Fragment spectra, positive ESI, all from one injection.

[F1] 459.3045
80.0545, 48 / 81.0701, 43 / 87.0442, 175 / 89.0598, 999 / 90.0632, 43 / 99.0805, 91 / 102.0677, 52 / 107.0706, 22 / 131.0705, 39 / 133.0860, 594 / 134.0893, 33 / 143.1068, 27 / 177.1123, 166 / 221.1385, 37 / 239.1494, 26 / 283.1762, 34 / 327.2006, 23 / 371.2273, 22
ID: Fragments with one fitting formula: 133.0860 C6H13O3+, 89.0598 C4H9O2+, 87.0442 C4H7O2+. Possible markers: 133.0860 (polyethylene glycol unit), 89.0598 (polyethylene glycol unit). Elutes at 367 s.

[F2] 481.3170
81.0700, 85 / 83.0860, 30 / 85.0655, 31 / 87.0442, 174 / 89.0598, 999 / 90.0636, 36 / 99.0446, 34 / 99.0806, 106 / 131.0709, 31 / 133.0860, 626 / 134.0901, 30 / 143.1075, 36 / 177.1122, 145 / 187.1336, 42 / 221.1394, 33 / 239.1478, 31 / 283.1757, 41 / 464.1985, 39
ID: Fragments with one fitting formula: 133.0860 C6H13O3+, 89.0598 C4H9O2+, 87.0442 C4H7O2+. Possible markers: 133.0860 (polyethylene glycol unit), 89.0598 (polyethylene glycol unit). Tentative formulas, best first: C27H45O7+ (72% of fragment height). Elutes at 372 s.

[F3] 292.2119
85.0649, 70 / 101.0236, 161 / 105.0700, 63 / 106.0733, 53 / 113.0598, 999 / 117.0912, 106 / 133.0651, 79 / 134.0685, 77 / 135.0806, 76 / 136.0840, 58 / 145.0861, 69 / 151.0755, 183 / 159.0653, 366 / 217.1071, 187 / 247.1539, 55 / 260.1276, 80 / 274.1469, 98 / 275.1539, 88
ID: Tentative composition C14H30NO5+. Elutes at 376 s.

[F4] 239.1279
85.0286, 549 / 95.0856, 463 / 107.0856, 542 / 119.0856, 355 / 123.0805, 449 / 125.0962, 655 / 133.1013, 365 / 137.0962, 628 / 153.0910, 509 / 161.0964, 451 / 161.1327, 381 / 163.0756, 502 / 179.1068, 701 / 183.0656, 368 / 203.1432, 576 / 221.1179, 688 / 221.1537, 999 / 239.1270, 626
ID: Neutral losses: H2O to 221.1179, C4H8 to 183.0656, C2H4O2 to 179.1068, C5H8O4 to 107.0856. Composition C13H19O4+; not identified further. Elutes at 377 s.

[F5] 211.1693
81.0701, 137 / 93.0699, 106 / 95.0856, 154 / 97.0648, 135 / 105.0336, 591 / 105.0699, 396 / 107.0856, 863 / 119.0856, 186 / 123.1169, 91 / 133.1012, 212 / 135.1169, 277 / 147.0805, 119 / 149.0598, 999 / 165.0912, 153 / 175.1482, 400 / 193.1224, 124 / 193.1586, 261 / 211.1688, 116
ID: Neutral losses: H2O to 193.1586, 2 H2O to 175.1482. C13H23O2+; most likely C13H22O2 as [M+H]+. No structure assigned. Elutes at 379 s.

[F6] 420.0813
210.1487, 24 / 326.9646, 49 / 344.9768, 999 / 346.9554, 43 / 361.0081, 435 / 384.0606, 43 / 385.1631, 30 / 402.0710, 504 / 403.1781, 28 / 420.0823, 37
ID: Neutral losses: H2O to 402.0710, C3H9N to 361.0081. Tentative formulas, best first: C20H23BrNO4+ (45% of fragment height). Elutes at 380 s.

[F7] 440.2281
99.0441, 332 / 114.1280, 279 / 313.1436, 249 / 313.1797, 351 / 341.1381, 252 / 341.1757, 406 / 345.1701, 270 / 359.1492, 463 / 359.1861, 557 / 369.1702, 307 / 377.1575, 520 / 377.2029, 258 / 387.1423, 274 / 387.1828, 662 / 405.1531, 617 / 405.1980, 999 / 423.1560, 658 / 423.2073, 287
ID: Composition C22H34NO8+; not identified further. Elutes at 382 s.

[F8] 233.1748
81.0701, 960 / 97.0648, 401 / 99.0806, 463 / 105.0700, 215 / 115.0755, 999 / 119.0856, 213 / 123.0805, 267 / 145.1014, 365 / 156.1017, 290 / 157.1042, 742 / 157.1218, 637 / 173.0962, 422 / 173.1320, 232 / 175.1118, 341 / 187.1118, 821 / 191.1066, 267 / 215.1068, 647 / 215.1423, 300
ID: Composition C12H25O4+; not identified further. A better scan would help confirm this. Elutes at 385 s.

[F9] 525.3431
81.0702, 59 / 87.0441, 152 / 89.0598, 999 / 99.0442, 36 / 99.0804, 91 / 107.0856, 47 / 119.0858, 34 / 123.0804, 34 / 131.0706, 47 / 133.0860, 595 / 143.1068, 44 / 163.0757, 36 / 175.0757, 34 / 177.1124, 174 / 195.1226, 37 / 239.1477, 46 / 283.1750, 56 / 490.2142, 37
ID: Fragments with one fitting formula: 133.0860 C6H13O3+, 89.0598 C4H9O2+, 87.0441 C4H7O2+. Possible markers: 133.0860 (polyethylene glycol unit), 89.0598 (polyethylene glycol unit). Tentative formulas, best first: C29H49O8+ (93% of fragment height). Elutes at 385 s.

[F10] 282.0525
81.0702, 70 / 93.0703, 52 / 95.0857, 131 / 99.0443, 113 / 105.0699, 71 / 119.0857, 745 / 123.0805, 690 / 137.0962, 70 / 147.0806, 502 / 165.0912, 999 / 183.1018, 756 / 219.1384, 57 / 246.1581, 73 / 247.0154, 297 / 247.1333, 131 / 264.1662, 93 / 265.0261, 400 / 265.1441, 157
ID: Neutral losses: NH3 to 265.0261, H2O + NH3 to 247.0154. Tentative composition C10H19BrNO3+. What was isolated is the M+2 isotope of that ion. Elutes at 389 s.

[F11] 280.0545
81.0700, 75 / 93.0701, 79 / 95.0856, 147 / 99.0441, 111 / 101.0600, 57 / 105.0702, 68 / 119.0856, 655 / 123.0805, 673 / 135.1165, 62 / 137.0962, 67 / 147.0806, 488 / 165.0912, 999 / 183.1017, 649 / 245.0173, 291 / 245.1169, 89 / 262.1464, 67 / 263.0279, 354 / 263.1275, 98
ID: Neutral losses: NH3 to 263.0279, H2O + NH3 to 245.0173. C10H19BrNO3+; most likely C10H15BrO3 as [M+NH4]+. No structure assigned. Elutes at 389 s.

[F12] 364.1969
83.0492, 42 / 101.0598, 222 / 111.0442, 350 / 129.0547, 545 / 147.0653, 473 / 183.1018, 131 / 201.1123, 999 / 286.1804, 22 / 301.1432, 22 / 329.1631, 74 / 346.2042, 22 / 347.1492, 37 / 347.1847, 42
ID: Tentatively 6-[4-(5-carboxypentanoyloxy)butoxy]-6-oxohexanoic acid, O=C(O)CCCCC(=O)OCCCCOC(=O)CCCCC(=O)O or a related isomer (C16H26O8, [M+NH4]+). Likely class: Carboxylic acids and derivatives. Elutes at 398 s.
Candidates for C16H26O8 [M+NH4]+, with the chance of each: 6-[4-(5-carboxypentanoyloxy)butoxy]-6-oxohexanoic acid, O=C(O)CCCCC(=O)OCCCCOC(=O)CCCCC(=O)O 41% | 6-[3-(5-carboxypentanoyloxy)butoxy]-6-oxohexanoic acid, CC(CCOC(=O)CCCCC(=O)O)OC(=O)CCCCC(=O)O 15% | other 44%

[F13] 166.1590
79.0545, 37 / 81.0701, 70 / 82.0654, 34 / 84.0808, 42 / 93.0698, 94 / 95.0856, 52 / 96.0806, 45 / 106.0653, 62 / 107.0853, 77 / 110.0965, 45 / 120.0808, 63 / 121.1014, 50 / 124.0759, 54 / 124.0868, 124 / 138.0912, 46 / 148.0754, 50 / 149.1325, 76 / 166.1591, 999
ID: Neutral losses: NH3 to 149.1325, C2H7N to 121.1014, C4H8 to 110.0965, C3H9N to 107.0853. Composition C11H20N+; not identified further. May be an in-source fragment. Elutes at 402 s.

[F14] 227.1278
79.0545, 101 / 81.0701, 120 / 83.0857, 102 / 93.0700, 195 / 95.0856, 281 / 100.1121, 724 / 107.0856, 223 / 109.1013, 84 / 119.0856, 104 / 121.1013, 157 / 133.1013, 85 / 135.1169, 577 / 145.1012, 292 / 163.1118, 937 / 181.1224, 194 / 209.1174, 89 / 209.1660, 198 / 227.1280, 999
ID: Neutral losses: CH2O2 to 181.1224, CH2O2 + H2O to 163.1118, C5H8O4 to 95.0856, C6H10O4 to 81.0701. C12H19O4+; most likely C12H18O4 as [M+H]+. No structure assigned. Elutes at 403 s.

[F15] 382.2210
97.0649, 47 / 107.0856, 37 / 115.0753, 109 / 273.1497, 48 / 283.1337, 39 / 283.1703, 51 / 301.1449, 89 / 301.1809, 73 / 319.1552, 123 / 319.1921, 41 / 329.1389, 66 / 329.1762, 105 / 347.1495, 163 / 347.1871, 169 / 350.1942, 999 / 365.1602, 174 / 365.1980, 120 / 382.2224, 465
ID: Neutral losses: CH4O to 350.1942. Tentative composition C20H32NO6+. A better scan would help confirm this. Elutes at 403 s.

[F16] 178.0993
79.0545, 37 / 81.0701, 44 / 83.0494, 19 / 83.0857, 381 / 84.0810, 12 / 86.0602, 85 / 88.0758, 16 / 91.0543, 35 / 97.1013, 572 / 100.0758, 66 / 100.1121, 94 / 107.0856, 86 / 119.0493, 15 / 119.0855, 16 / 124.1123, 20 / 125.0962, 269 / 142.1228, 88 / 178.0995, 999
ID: Neutral losses: HCl to 142.1228. Tentatively 8-chlorooctanamide, NC(=O)CCCCCCCCl (C8H16ClNO, [M+H]+). Likely class: Fatty Acyls. Elutes at 404 s.
Candidates for C8H16ClNO [M+H]+, with the chance of each: 8-chlorooctanamide, NC(=O)CCCCCCCCl 64% | other 36%

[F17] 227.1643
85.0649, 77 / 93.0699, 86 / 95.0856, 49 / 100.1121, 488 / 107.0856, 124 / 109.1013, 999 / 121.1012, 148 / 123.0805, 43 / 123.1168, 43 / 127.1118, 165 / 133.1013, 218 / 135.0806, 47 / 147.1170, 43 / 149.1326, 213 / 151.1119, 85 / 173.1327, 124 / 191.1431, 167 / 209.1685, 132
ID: Neutral losses: 2 H2O to 191.1431, 3 H2O to 173.1327. C13H23O3+; most likely C13H22O3 as [M+H]+. No structure assigned. Elutes at 407 s.

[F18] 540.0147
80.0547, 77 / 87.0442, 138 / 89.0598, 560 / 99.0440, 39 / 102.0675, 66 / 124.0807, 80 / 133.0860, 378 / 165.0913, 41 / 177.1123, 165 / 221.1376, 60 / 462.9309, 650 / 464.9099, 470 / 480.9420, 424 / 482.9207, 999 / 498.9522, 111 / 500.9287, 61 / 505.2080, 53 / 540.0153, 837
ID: Neutral losses: C3H9N to 480.9420. Fragments with one fitting formula: 133.0860 C6H13O3+, 89.0598 C4H9O2+, 87.0442 C4H7O2+. Possible markers: 133.0860 (polyethylene glycol unit), 89.0598 (polyethylene glycol unit). Elutes at 408 s.

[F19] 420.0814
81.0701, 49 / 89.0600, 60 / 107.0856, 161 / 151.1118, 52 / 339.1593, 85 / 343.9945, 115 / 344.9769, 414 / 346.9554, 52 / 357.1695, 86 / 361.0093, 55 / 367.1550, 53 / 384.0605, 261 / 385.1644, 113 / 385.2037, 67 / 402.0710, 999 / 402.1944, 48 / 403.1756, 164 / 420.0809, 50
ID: Neutral losses: H2O to 402.0710, 2 H2O to 384.0605. Fragments with one fitting formula: 151.1118 C10H15O+, 107.0856 C8H11+, 89.0600 C4H9O2+. Tentative formulas, best first: C18H20ClNNaO7+ (52% of fragment height). Elutes at 409 s.

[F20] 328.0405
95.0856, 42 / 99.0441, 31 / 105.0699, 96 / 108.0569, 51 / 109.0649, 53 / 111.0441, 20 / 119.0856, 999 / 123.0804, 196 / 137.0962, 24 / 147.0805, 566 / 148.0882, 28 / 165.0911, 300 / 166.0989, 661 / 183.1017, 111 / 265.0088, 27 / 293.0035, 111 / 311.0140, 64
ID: Neutral losses: H2O + NH3 to 293.0035. Fragments with one fitting formula: 123.0804 C8H11O+, 119.0856 C9H11+, 105.0699 C8H9+. Tentative formulas, best first: C14H15ClNO4S+ (98% of fragment height). Elutes at 409 s.

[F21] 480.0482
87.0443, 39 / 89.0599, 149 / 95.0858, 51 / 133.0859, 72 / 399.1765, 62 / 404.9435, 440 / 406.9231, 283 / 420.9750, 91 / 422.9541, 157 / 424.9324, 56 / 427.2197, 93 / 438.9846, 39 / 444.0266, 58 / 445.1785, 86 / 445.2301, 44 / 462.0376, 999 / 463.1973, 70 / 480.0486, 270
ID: Neutral losses: H2O to 462.0376. Fragments with one fitting formula: 133.0859 C6H13O3+, 95.0858 C7H11+, 89.0599 C4H9O2+. Tentative formulas, best first: C24H15ClNO8+ (43% of fragment height). Elutes at 410 s.

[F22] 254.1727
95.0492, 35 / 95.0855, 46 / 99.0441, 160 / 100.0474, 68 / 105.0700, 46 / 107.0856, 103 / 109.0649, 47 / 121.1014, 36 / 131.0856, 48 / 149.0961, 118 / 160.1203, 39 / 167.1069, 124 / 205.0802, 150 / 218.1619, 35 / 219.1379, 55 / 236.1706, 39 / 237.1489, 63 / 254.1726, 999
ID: Unassigned. Elutes at 411 s.

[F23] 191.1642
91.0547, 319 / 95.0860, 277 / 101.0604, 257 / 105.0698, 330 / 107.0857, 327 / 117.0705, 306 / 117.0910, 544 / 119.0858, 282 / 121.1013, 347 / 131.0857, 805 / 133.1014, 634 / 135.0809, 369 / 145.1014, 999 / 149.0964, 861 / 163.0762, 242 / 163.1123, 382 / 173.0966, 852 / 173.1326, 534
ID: C10H23O3+; most likely C10H22O3 as [M+H]+. No structure assigned. Much of the strong signal is not assigned to this ion. Elutes at 415 s.

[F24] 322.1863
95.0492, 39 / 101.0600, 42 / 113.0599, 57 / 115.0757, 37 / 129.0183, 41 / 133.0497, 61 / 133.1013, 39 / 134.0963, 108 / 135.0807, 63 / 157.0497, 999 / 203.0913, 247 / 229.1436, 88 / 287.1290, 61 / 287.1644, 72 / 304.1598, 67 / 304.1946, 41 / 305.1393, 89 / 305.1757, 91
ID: C14H28NO7+; most likely C14H24O7 as [M+NH4]+. No structure assigned. Elutes at 416 s.

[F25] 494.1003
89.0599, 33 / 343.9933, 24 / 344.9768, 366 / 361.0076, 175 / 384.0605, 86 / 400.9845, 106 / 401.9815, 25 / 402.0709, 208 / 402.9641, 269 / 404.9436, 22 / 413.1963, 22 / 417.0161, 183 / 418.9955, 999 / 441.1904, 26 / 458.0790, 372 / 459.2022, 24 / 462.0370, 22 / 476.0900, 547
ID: Neutral losses: H2O to 476.0900, 2 H2O to 458.0790. Elutes at 416 s.

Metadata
Source given for the study: environmental samples
Instrument: Q Exactive
Study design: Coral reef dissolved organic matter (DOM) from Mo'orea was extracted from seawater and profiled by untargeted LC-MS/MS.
Method: Q Exactive LC-MS/MS, PPL extract
Setting: coral reef, Mo'orea
Material: seawater DOM (PPL extract)
Data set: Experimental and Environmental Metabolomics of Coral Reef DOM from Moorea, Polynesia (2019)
